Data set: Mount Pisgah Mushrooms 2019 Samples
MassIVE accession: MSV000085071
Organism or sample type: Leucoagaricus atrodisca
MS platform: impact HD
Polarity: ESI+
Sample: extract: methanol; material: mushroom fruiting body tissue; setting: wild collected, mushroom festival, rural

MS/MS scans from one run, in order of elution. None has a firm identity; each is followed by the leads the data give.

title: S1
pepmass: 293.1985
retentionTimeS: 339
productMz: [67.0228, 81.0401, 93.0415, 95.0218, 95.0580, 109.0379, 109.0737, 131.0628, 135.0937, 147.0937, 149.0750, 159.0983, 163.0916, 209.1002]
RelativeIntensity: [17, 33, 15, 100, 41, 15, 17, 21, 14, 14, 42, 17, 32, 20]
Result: No confident formula. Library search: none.

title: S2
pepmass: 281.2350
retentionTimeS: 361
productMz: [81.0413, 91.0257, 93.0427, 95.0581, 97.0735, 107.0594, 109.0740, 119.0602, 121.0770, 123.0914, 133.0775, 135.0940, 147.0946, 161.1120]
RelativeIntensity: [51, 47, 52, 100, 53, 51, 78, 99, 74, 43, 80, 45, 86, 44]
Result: By mass alone: 123.0914 C7H11N2+. No confident formula. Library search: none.

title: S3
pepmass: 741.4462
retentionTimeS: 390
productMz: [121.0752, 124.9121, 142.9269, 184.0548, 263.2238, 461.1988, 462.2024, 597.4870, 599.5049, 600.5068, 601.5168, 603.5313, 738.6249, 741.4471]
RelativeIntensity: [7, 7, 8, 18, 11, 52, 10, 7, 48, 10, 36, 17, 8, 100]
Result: By mass alone: 121.0752 C7H9N2+. No confident formula. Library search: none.
